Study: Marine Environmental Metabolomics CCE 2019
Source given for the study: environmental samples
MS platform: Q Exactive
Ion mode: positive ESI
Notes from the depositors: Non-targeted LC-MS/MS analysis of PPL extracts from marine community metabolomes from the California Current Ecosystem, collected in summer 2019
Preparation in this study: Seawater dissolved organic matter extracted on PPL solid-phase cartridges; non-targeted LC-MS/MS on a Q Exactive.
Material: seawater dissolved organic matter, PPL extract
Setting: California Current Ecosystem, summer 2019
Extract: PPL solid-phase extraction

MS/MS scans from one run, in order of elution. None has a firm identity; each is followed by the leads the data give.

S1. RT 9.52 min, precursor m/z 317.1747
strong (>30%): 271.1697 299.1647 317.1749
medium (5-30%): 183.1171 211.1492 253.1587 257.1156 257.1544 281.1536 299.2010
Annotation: Likely formula C19H24O4 ([M+H]+, ion C19H25O4+). Estimated probability 0.74.

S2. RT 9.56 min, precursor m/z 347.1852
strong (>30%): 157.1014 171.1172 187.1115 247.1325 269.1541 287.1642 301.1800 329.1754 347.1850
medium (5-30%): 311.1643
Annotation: The ion is C20H27O5+. Estimated probability 0.99.

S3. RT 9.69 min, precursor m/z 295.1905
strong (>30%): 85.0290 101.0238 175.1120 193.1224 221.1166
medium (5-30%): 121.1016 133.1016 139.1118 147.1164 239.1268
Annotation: Likely formula C17H26O4 ([M+H]+, ion C17H27O4+). Estimated probability 0.83.

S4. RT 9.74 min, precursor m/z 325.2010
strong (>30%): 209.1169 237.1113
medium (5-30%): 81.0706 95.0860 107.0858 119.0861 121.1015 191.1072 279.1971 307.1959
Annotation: Fragment formulas: 121.1015 C9H13+, 119.0861 C9H11+, 107.0858 C8H11+. Likely formula C18H28O5 ([M+H]+, ion C18H29O5+). Estimated probability 0.82.

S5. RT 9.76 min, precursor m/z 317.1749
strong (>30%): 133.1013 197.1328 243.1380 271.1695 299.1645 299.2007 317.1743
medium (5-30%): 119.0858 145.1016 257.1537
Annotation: The ion is C19H25O4+. Estimated probability 0.99.

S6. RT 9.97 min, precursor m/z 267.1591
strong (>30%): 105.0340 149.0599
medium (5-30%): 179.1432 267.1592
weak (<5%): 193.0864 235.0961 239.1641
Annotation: [M+H]+ of C15H22O4; best candidate, uncertain: 2-(2-butoxyethoxy)ethyl benzoate, CCCCOCCOCCOC(=O)c1ccccc1. Estimated probability 0.68.
Structure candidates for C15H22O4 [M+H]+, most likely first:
2-(2-butoxyethoxy)ethyl benzoate, CCCCOCCOCCOC(=O)c1ccccc1 0.68
none of these 0.32

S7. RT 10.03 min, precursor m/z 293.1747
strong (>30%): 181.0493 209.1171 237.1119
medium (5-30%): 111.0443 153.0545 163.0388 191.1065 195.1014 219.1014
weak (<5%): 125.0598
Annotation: Likely formula C17H24O4 ([M+H]+, ion C17H25O4+). Estimated probability 0.84.

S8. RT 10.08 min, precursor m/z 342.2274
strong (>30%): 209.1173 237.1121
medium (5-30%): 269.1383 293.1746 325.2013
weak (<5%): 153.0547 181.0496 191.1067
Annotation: Likely formula C18H28O5 ([M+NH4]+, ion C18H32NO5+). Estimated probability 0.95.

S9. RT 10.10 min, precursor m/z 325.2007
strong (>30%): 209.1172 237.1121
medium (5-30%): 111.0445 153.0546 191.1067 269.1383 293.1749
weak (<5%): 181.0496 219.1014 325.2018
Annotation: Likely formula C18H28O5 ([M+H]+, ion C18H29O5+). Estimated probability 0.84.

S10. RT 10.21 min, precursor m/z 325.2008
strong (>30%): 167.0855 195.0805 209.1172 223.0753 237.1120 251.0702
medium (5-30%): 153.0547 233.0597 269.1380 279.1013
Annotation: Ion formula probably C18H29O5+. A better scan would help confirm this. Much of the strong signal is not assigned to this ion.

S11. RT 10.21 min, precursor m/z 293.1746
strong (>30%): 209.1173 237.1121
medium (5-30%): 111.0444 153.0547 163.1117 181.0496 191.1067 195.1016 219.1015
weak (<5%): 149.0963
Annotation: Likely formula C17H24O4 ([M+H]+, ion C17H25O4+). Estimated probability 0.83.

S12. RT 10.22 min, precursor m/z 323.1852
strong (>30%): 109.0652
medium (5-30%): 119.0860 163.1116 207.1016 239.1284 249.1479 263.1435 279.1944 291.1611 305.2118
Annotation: Fragment formulas: 291.1611 C17H23O4+, 239.1284 C13H19O4+, 207.1016 C12H15O3+, 163.1116 C11H15O+, 119.0860 C9H11+, 109.0652 C7H9O+. Likely formula C18H26O5 ([M+H]+, ion C18H27O5+). Estimated probability 0.82.

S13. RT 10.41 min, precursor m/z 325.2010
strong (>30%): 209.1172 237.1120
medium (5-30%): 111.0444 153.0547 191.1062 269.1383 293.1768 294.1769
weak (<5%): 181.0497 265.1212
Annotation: Assigned ions: 237.1120 C13H17O4+, 209.1172 C12H17O3+. Likely formula C18H28O5 ([M+H]+, ion C18H29O5+). Estimated probability 0.82.

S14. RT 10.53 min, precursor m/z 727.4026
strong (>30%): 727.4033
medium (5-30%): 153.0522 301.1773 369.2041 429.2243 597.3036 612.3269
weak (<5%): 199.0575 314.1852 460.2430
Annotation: Ion formula probably C39H60NaO11+. Estimated probability 0.63.

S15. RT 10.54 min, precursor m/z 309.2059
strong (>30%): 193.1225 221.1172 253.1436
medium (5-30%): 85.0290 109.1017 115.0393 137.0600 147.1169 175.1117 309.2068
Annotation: Likely formula C18H28O4 ([M+H]+, ion C18H29O4+). Estimated probability 0.85.

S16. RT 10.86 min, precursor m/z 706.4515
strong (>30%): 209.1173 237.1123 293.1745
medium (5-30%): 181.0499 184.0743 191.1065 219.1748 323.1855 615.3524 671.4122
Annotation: Peaks explained: 237.1123 C13H17O4+, 219.1748 C15H23O+, 209.1173 C12H17O3+. Ion formula probably C39H64NO10+. Estimated probability 0.61.

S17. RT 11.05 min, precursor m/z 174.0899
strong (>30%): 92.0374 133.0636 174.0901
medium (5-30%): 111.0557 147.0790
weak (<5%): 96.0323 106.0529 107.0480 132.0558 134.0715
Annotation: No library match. No confident formula. Precursor loses HCN to 147.0790. Low-mass fragments fit 134.0715 C7H8N3+, 132.0558 C7H6N3+.

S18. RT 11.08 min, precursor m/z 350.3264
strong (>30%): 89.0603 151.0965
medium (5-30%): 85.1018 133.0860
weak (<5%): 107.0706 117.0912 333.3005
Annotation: Assigned ions: 151.0965 C6H15O4+, 107.0706 C4H11O3+, 85.1018 C6H13+. [M+NH4]+ of C19H40O4; a weak lead is 2-[2-(2-tridecoxyethoxy)ethoxy]ethanol, CCCCCCCCCCCCCOCCOCCOCCO or something close to it. Estimated probability 0.56.
Structure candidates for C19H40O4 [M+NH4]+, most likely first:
2-[2-(2-tridecoxyethoxy)ethoxy]ethanol, CCCCCCCCCCCCCOCCOCCOCCO 0.56
none of these 0.44

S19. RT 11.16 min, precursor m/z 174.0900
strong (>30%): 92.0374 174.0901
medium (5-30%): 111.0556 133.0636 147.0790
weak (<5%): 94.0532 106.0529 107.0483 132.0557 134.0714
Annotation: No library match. No confident formula. Precursor loses HCN to 147.0790. Low-mass fragments fit 134.0714 C7H8N3+, 132.0557 C7H6N3+.

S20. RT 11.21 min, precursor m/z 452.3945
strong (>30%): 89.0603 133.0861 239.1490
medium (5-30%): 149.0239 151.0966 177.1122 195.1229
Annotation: [M+NH4]+ of C24H50O6; probably CCCCCCCCCCCCCCOCCOCCOCCOCCOCCO or a near isomer. Class: Organooxygen compounds. Estimated probability 0.75.
Structure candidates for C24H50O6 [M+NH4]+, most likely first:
CCCCCCCCCCCCCCOCCOCCOCCOCCOCCO 0.75
none of these 0.25

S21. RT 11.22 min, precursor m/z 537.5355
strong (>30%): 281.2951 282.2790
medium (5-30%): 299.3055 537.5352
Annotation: [M+H]+ of C34H68N2O2; probably N-[2-(hexadecanoylamino)ethyl]hexadecanamide, CCCCCCCCCCCCCCCC(=O)NCCNC(=O)CCCCCCCCCCCCCCC or a near isomer. Class: Fatty Acyls. Estimated probability 0.73.
Structure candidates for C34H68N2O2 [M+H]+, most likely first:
N-[2-(hexadecanoylamino)ethyl]hexadecanamide, CCCCCCCCCCCCCCCC(=O)NCCNC(=O)CCCCCCCCCCCCCCC 0.73
2-hexyl-N-[2-(2-hexyldecanoylamino)ethyl]decanamide, CCCCCCCCC(CCCCCC)C(=O)NCCNC(=O)C(CCCCCC)CCCCCCCC 0.04
none of these 0.23

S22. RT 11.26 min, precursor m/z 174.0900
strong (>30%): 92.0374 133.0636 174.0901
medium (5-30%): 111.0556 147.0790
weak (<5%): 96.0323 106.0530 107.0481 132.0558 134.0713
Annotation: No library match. No confident formula. Precursor loses HCN to 147.0790. Low-mass fragments fit 134.0713 C7H8N3+, 132.0558 C7H6N3+.

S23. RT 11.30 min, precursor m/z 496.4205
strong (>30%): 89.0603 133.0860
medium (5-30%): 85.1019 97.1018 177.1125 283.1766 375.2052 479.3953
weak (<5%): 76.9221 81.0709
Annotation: [M+NH4]+ of C26H54O7; a weak lead is 3,6,9,12,15,18-Hexaoxadotriacontan-1-ol, CCCCCCCCCCCCCCOCCOCCOCCOCCOCCOCCO or something close to it. Class: Organooxygen compounds. Estimated probability 0.58.
Structure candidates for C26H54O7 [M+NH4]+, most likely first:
3,6,9,12,15,18-Hexaoxadotriacontan-1-ol, CCCCCCCCCCCCCCOCCOCCOCCOCCOCCOCCO 0.58
none of these 0.42

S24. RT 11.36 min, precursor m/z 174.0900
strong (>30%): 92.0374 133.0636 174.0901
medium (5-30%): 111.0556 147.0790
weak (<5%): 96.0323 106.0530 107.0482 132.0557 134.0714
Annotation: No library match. No confident formula. Precursor loses HCN to 147.0790. Low-mass fragments fit 134.0714 C7H8N3+, 132.0557 C7H6N3+.

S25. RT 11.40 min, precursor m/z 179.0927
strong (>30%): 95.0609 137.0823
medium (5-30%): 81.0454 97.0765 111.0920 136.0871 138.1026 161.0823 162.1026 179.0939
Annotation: Likely formula C8H10N4O ([M+H]+, ion C8H11N4O+). Estimated probability 0.81.

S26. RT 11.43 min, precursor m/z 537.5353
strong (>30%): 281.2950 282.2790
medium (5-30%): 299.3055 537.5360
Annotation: [M+H]+ of C34H68N2O2; probably N-[2-(hexadecanoylamino)ethyl]hexadecanamide, CCCCCCCCCCCCCCCC(=O)NCCNC(=O)CCCCCCCCCCCCCCC or a near isomer. Estimated probability 0.73.
Structure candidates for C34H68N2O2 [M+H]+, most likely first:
N-[2-(hexadecanoylamino)ethyl]hexadecanamide, CCCCCCCCCCCCCCCC(=O)NCCNC(=O)CCCCCCCCCCCCCCC 0.73
2-hexyl-N-[2-(2-hexyldecanoylamino)ethyl]decanamide, CCCCCCCCC(CCCCCC)C(=O)NCCNC(=O)C(CCCCCC)CCCCCCCC 0.04
none of these 0.23

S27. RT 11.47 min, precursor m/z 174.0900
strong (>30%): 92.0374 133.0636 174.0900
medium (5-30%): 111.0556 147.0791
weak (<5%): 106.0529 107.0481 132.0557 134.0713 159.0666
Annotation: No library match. No confident formula. Precursor loses HCN to 147.0791. Low-mass fragments fit 134.0713 C7H8N3+, 132.0557 C7H6N3+.

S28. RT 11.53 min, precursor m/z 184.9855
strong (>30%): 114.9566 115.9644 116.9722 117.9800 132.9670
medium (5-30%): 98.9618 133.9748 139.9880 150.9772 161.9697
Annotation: Reads as inorganic or metal-containing ion. Estimated probability 0.80.

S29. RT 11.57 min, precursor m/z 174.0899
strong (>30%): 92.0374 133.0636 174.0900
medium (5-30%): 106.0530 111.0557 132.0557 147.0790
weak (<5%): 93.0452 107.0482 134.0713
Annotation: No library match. No confident formula. Precursor loses HCN to 147.0790. Low-mass fragments fit 134.0713 C7H8N3+, 132.0557 C7H6N3+.

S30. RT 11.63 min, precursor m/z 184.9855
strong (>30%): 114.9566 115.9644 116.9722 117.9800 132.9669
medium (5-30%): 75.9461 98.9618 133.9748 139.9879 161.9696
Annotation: Reads as inorganic or metal-containing ion. Estimated probability 0.80.
